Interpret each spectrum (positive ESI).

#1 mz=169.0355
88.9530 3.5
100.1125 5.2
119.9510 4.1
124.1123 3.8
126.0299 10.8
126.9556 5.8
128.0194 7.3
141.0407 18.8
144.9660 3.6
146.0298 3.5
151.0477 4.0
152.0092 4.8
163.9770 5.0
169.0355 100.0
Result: Precursor loses NH3 to 152.0092, CO to 141.0407, HNCO to 126.0299. [M+H]+ of C5H4N4O3; a weak lead is Uric acid, O=c1[nH]c(=O)c2[nH]c(O)nc2[nH]1 or something close to it. Observed at 0.3 min.

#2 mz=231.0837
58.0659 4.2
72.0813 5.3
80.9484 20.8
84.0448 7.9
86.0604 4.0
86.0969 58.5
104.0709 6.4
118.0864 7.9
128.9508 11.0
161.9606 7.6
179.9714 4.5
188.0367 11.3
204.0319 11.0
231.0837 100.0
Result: Fragments with one fitting formula: 86.0604 C4H8NO+, 84.0448 C4H6NO+. No formula scored well. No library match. Observed at 0.3 min.

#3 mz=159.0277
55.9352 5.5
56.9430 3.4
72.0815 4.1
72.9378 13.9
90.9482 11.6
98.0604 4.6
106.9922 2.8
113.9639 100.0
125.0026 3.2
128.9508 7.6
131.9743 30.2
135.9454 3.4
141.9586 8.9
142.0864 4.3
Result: Reads as inorganic or metal-containing ion. (p = 0.80). Observed at 0.3 min.

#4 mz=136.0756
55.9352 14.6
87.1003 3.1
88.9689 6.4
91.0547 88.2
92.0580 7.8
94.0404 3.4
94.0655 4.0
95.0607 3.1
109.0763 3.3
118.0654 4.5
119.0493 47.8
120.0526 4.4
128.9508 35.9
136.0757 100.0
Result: Precursor loses NH3 to 119.0493, CH3NO to 91.0547. The ion is C8H10NO+. This scan alone may not settle the call. (p = 0.98). Observed at 0.4 min.

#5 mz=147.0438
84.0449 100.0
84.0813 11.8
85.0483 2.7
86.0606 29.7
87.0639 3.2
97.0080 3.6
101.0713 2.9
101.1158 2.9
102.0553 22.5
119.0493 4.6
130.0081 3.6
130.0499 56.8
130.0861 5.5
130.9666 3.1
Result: Fragments with one fitting formula: 86.0606 C4H8NO+, 84.0813 C5H10N+, 84.0449 C4H6NO+. Often a marker: 84.0449 (glutamate or glutamine fragment); isomers are possible. No formula scored well. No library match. Observed at 0.4 min.

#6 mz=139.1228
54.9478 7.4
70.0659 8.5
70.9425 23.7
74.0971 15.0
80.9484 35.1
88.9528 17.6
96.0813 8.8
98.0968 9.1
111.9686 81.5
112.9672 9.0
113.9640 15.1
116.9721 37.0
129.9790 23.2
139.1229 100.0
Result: Best ion formula, uncertain: C8H15N2+. This spectrum alone may not be enough to confirm it. Some main peaks are unassigned, so the spectrum may be mixed. Observed at 0.4 min.

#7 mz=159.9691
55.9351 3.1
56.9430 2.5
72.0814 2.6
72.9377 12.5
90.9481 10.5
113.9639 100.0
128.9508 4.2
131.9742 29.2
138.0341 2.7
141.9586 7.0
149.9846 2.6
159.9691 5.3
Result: Reads as inorganic or metal-containing ion. (p = 0.80). Observed at 0.4 min.

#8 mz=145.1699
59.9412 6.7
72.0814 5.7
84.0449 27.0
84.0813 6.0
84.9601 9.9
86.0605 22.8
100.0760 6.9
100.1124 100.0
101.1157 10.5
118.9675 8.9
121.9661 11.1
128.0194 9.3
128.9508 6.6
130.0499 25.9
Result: Precursor loses C2H7N to 100.1124. C8H21N2+; most likely C8H20N2 as [M+H]+. No structure assigned. Likely class: Organonitrogen compounds. (p = 0.87). Observed at 0.4 min.

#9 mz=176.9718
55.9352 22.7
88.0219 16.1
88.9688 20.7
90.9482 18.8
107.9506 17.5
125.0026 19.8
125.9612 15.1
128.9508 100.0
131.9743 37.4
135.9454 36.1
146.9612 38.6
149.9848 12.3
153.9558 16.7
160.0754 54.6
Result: Reads as inorganic or metal-containing ion. (p = 0.80). Observed at 0.4 min.

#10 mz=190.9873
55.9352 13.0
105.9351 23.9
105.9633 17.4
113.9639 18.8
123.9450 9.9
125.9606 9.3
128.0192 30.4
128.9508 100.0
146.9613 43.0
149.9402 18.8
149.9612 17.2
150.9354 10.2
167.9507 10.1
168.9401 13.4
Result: Reads as inorganic or metal-containing ion. (p = 0.80). Observed at 0.4 min.

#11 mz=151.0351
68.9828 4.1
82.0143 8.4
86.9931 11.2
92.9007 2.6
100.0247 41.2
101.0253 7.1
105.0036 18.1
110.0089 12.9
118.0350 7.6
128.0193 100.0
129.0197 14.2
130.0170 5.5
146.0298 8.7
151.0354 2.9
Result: Reads as magnesium adduct ion (MgC5H7N2O2+). (p = 0.79). Observed at 0.4 min.

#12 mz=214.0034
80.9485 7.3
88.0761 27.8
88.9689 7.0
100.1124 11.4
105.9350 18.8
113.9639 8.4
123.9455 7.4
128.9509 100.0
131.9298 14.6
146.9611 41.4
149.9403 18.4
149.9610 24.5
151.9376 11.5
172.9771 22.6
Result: Reads as inorganic or metal-containing ion. (p = 0.80). Observed at 0.4 min.

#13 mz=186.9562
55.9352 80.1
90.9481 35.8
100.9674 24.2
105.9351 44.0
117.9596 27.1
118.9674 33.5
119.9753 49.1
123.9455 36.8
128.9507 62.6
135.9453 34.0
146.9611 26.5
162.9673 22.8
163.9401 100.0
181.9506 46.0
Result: Reads as inorganic or metal-containing ion. (p = 0.80). Observed at 0.5 min.

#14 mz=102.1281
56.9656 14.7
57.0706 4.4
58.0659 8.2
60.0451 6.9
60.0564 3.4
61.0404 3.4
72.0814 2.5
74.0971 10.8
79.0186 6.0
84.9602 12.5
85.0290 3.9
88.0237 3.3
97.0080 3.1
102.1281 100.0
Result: Precursor loses C2H4 to 74.0971, C2H7N to 57.0706. Best ion formula, uncertain: C6H16N+. Observed at 0.5 min.

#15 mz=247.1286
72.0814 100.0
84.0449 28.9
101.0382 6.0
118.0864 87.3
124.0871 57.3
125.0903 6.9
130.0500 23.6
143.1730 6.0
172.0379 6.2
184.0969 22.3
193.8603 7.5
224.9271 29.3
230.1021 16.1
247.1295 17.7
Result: Precursor loses NH3 to 230.1021, C5H7NO3 to 118.0864. [M+H]+ of C10H18N2O5; best candidate, uncertain: gamma-glutamylvaline, CC(C)C(NC(=O)CCC(N)C(=O)O)C(=O)O. Likely class: Carboxylic acids and derivatives. (p = 0.67). Observed at 0.5 min.
Possible structures for C10H18N2O5 [M+H]+ (probability): gamma-glutamylvaline, CC(C)C(NC(=O)CCC(N)C(=O)O)C(=O)O: 67%; 2-amino-5-[[(1S)-1-carboxybutyl]amino]-5-oxopentanoic acid, CCCC(NC(=O)CCC(N)C(=O)O)C(=O)O: 4%; not listed: 29%

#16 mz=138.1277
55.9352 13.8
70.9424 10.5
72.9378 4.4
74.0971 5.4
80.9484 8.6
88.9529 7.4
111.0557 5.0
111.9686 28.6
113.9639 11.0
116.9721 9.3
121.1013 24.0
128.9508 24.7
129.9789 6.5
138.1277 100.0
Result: Precursor loses NH3 to 121.1013. The ion is C9H16N+. Observed at 0.5 min.

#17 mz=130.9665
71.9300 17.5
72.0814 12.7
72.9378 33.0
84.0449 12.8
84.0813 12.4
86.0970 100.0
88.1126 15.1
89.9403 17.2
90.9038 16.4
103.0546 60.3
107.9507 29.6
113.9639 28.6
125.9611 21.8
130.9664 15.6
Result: Reads as iron adduct ion (FeC2H5NO2+). (p = 0.97). Observed at 0.5 min.

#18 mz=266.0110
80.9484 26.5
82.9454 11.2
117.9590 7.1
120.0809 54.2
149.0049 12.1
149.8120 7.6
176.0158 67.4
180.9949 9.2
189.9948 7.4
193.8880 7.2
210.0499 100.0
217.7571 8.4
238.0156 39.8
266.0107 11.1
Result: Reads as iron adduct ion (FeC10H12NO4+). This scan alone may not settle the call. (p = 0.72). Observed at 0.5 min.

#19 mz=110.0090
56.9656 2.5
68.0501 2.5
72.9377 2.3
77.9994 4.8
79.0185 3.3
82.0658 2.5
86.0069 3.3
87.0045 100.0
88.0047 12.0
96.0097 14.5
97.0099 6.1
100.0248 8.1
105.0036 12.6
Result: Reads as magnesium adduct ion (MgC3H4NO2+). (p = 0.94). Observed at 0.5 min.

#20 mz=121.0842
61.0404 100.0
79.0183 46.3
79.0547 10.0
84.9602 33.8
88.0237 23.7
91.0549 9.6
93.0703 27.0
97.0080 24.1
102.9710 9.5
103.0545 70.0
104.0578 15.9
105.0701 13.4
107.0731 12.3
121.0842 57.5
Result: The ion is C8H10N+. The selected precursor is its M+1 isotope peak. Observed at 0.5 min.

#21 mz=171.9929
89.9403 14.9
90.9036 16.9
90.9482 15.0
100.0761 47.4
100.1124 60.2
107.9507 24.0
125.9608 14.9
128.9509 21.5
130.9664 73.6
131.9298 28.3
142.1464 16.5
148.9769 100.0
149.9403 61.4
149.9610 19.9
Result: Reads as inorganic or metal-containing ion. (p = 0.80). Observed at 0.6 min.

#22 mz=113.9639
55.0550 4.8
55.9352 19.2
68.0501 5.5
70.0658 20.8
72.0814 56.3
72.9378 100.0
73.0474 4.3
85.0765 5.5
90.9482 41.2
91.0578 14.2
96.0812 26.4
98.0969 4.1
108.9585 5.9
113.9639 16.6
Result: Reads as iron adduct ion (FeC2H4NO+). This scan alone may not settle the call. (p = 0.95). Observed at 0.6 min.

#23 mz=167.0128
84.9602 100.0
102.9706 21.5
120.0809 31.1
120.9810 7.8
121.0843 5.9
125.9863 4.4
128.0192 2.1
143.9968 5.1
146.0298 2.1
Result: Reads as calcium adduct ion (CaC5H7N2O2+). (p = 0.86). Observed at 0.6 min.

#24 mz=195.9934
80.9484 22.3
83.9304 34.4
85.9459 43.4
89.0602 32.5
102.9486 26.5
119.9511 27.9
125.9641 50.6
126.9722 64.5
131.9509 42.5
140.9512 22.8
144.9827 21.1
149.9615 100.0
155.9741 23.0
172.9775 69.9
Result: Reads as inorganic or metal-containing ion. (p = 0.80). Observed at 0.6 min.

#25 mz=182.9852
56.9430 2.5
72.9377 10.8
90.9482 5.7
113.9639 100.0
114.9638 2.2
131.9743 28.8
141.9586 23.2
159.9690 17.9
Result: Reads as inorganic or metal-containing ion. (p = 0.80). Observed at 0.6 min.

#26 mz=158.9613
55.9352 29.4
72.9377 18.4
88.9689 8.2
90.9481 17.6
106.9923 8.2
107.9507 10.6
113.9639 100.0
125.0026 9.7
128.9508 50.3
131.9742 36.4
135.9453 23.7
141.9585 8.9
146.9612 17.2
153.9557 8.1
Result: Reads as inorganic or metal-containing ion. (p = 0.80). Observed at 0.7 min.

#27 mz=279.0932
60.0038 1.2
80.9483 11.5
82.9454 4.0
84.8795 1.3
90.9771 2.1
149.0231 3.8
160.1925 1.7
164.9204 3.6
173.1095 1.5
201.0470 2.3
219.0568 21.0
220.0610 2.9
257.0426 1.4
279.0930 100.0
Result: Precursor loses C6H6 to 201.0470. Best ion formula, uncertain: C18H16OP+. This scan alone may not settle the call. Observed at 0.7 min.

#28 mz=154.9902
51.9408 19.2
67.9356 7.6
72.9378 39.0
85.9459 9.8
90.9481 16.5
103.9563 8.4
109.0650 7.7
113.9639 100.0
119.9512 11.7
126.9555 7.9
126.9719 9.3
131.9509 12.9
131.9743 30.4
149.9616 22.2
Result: Reads as inorganic or metal-containing ion. (p = 0.80). Observed at 0.7 min.

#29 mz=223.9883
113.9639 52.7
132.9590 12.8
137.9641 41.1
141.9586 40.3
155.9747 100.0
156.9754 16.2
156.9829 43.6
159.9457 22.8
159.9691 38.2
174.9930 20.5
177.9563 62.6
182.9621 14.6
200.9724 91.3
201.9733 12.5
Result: Reads as inorganic or metal-containing ion. (p = 0.80). Observed at 0.7 min.

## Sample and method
Organism: Homo sapiens
MS platform: Q Exactive
Material: blood plasma
Data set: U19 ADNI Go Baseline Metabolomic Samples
Tags: plasma
